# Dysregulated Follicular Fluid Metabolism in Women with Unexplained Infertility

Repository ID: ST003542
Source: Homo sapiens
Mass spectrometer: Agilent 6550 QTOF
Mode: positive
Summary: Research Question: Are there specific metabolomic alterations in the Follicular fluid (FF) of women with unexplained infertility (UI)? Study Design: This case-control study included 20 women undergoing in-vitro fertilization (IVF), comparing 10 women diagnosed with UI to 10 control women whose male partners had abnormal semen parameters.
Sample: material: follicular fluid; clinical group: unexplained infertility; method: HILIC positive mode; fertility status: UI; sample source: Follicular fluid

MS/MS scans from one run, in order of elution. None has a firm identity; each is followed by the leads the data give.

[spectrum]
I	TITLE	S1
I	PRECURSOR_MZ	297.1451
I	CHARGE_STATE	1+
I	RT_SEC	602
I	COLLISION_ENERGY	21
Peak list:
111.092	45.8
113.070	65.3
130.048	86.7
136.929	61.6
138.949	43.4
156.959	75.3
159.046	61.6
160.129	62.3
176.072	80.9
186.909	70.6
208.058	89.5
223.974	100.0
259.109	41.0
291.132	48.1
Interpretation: By mass alone: 130.048 C5H8NO3+, 113.070 C5H9N2O+.

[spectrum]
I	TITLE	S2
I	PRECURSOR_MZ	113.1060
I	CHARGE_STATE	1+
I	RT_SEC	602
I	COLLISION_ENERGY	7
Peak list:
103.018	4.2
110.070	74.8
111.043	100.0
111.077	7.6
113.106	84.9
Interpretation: No confident match or formula.

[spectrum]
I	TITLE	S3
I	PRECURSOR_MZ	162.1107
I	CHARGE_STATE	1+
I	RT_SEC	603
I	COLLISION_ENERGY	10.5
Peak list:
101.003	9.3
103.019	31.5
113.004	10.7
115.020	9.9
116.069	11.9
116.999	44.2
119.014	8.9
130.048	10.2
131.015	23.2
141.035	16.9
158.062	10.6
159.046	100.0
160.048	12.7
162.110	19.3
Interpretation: Tentative composition C7H16NO3+. This spectrum alone may not be enough to confirm it. Much of the strong signal is not assigned to this ion.

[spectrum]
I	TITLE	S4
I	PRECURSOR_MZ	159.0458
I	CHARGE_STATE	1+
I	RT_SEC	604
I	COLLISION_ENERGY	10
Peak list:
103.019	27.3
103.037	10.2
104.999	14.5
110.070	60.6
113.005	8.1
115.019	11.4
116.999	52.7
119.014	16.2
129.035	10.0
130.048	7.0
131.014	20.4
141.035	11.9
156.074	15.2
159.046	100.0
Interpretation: Precursor loses H2O to 141.035, C2H4 to 131.014, CH2O to 129.035, C3H6 to 116.999. By mass alone: 110.070 C5H8N3+. Often a marker: 110.070 (histidine immonium); isomers are possible.

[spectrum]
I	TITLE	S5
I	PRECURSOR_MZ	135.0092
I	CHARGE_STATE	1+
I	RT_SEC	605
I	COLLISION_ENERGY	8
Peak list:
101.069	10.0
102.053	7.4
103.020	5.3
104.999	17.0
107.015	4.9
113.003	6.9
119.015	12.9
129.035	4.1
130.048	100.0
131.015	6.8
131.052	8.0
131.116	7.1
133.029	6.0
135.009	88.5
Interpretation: Precursor loses CH2O to 104.999.

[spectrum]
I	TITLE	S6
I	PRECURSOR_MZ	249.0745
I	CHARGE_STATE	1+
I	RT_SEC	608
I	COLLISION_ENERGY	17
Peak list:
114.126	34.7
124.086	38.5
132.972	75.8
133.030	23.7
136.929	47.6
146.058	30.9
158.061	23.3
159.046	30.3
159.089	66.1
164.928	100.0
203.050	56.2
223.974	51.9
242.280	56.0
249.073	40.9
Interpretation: By mass alone: 124.086 C6H10N3+.

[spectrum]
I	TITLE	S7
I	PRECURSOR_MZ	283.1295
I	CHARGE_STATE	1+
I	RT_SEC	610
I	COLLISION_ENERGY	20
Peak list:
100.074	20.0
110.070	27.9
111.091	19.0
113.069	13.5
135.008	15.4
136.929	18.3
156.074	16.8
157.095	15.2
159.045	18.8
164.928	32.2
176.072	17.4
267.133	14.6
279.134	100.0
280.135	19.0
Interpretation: Tentative composition C10H23N2O5S+. A better scan would help confirm this.

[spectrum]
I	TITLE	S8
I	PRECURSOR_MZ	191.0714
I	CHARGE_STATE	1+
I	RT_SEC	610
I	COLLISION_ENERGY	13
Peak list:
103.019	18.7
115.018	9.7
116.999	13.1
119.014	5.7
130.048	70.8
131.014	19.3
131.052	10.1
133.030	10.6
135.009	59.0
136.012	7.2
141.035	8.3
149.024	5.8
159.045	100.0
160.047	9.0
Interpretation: Reads as iron adduct ion (FeC7H19O2+). (p = 0.67)

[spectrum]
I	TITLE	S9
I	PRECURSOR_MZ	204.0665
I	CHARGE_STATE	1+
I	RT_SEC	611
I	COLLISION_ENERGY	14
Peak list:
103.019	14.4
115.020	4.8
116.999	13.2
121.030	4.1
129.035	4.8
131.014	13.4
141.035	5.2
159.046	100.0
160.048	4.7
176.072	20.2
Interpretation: Candidate ion formulas, none certain: C8H14NO3S+, score 0.65. If C8H14NO3S+: main product ions: 176.072 C7H14NO2S+, 159.046 C7H11O2S+, 141.035 C7H9OS+, 131.014 C5H7O2S+, 121.030 C4H9O2S+, 116.999 C4H5O2S+, 115.020 C5H7OS+. Precursor loses CO to 176.072, CH3NO to 159.046.

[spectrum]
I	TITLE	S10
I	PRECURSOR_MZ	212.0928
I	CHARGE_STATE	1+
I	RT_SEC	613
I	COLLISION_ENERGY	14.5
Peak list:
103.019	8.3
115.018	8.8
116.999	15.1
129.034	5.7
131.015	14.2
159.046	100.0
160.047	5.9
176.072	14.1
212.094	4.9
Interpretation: Candidate ion formulas, none certain: C7H18NO4S+, score 0.39. Precursor loses 2 H2O to 176.072.

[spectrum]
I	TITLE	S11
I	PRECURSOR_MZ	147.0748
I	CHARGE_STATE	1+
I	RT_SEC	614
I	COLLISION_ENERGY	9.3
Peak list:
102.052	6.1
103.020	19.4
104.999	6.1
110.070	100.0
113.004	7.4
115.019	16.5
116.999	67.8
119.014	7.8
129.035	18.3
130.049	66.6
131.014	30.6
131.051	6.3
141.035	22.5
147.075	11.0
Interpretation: Tentative composition C5H11N2O3+. This spectrum alone may not be enough to confirm it.

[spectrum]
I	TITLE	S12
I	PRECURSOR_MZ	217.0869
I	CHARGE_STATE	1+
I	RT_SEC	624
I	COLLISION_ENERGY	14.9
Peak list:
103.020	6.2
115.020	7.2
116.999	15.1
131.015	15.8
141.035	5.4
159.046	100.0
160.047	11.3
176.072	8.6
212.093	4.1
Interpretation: Candidate ion formulas, none certain: C10H17O3S+, score 0.41.

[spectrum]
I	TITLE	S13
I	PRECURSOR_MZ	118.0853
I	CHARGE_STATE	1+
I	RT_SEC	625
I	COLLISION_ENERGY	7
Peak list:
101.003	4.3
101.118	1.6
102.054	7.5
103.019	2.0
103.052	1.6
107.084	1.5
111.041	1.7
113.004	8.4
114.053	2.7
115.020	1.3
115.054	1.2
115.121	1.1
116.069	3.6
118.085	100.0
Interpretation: The ion is C5H12NO2+. A better scan would help confirm this.

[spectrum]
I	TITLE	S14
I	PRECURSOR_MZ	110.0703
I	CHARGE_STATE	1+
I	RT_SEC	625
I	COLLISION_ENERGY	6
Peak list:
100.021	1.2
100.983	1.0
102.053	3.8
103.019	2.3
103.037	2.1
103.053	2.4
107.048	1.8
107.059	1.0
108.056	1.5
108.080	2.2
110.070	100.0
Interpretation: Tentative composition C5H8N3+. A better scan would help confirm this.

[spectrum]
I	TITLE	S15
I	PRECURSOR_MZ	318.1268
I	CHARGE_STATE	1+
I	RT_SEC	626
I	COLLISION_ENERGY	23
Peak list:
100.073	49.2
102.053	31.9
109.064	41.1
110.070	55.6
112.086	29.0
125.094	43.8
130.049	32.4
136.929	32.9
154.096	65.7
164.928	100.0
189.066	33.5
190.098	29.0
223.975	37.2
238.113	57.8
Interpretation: Tentative composition C12H20N3O7+. This spectrum alone may not be enough to confirm it.

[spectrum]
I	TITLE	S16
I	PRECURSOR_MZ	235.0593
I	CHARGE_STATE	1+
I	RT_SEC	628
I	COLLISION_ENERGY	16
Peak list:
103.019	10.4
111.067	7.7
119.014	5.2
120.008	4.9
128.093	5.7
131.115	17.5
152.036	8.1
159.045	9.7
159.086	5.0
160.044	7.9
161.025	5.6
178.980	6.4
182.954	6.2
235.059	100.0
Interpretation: Not annotated.

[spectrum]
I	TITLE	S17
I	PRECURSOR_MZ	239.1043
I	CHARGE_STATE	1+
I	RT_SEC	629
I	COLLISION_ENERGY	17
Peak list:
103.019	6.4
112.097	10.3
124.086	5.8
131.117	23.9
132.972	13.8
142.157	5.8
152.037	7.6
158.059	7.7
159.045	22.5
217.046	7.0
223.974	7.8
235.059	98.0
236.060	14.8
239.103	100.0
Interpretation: Tentative composition C8H19N2O4S+. This spectrum alone may not be enough to confirm it. Much of the strong signal is not assigned to this ion.

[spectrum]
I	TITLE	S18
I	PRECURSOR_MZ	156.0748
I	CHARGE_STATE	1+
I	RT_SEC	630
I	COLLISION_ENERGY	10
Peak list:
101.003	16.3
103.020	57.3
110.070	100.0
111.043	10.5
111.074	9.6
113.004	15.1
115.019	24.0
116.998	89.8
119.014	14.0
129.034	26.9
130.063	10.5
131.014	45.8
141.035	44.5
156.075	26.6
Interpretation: [M+H]+ of C6H9N3O2, probably histidine, NC(Cc1c[nH]cn1)C(=O)O. Much of the strong signal is not assigned to this ion.

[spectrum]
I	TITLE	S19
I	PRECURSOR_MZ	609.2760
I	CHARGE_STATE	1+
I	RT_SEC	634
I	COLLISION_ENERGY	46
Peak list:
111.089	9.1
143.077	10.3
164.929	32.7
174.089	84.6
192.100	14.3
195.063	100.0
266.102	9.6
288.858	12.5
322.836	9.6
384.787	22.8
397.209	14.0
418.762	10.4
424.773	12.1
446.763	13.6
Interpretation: [M+H]+ of C33H40N2O9; best candidate, uncertain: Reserpine, COC(=O)C1C2CC3c4[nH]c5cc(OC)ccc5c4CCN3CC2CC(OC(=O)c2cc(OC)c(OC)c(OC)c2)C1OC.

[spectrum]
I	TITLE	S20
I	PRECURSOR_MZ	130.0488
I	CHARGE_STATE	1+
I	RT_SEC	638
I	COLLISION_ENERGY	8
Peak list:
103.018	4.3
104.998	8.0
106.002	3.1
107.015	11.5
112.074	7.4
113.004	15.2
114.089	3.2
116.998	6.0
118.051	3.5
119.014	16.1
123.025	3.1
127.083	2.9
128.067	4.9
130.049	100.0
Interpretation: Tentative composition C5H8NO3+. A better scan would help confirm this.

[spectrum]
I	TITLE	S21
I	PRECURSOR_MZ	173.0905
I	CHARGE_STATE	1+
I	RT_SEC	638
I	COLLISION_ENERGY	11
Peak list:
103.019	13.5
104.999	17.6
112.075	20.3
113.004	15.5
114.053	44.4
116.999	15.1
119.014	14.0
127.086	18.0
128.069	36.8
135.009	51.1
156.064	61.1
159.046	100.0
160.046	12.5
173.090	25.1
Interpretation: Tentative composition C7H13N2O3+. This spectrum alone may not be enough to confirm it. Much of the strong signal is not assigned to this ion.

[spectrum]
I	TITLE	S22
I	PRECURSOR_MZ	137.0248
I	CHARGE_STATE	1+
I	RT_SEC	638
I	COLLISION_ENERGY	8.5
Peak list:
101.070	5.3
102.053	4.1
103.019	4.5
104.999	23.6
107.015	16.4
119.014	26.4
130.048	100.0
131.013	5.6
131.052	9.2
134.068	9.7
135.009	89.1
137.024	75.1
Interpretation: Tentative composition C4H9O3S+. A better scan would help confirm this. Much of the strong signal is not assigned to this ion.

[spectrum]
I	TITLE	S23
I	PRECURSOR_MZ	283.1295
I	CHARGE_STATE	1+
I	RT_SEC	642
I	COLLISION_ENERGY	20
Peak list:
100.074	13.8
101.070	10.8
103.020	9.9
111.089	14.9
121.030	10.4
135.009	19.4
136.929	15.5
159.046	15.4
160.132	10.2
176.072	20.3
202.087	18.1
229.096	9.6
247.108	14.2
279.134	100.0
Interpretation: Likely metal adduct ion. (p = 0.54)

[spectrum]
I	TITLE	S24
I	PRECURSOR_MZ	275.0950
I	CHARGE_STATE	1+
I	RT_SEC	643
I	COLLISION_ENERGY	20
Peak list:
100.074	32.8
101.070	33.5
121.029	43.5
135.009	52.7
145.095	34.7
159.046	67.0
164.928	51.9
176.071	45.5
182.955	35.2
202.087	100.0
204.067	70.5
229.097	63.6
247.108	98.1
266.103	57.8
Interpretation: By mass alone: 145.095 C6H13N2O2+.

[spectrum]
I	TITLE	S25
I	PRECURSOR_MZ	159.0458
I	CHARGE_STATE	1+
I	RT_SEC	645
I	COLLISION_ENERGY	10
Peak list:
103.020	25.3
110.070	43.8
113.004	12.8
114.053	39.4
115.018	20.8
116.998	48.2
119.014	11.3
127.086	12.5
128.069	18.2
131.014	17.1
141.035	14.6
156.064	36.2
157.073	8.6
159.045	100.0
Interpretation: Precursor loses H2O to 141.035, C2H4 to 131.014, C3H6 to 116.998, C2H6O to 113.004.

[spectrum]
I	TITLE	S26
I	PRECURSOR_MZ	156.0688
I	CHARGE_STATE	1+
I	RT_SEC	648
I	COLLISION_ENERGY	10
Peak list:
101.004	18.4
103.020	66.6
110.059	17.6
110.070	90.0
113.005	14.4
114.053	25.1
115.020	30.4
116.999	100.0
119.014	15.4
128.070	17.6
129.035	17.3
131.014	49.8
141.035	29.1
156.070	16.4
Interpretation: Unassigned.

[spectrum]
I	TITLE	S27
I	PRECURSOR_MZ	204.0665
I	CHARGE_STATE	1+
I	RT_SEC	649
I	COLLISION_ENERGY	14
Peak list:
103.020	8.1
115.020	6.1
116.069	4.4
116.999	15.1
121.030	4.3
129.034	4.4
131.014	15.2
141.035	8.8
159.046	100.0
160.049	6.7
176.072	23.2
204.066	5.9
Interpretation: Candidate ion formulas, none certain: C8H14NO3S+, score 0.83. If C8H14NO3S+: peaks explained: 176.072 C7H14NO2S+, 159.046 C7H11O2S+, 141.035 C7H9OS+, 116.999 C4H5O2S+, 116.069 C5H10NO2+, 115.020 C5H7OS+, 103.020 C4H7OS+. Precursor loses CO to 176.072, CH3NO to 159.046.

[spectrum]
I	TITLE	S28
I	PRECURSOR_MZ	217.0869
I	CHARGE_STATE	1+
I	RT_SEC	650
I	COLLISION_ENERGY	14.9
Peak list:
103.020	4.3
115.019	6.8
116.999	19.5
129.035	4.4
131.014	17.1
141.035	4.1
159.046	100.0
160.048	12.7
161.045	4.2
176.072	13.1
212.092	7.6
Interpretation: Candidate ion formulas, none certain: C10H17O3S+, score 0.14.

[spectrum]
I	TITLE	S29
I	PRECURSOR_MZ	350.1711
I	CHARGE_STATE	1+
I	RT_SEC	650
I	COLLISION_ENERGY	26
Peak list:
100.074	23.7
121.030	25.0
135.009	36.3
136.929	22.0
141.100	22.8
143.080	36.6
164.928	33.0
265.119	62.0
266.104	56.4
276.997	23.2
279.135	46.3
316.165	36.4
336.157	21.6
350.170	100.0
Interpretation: By mass alone: 143.080 C6H11N2O2+.
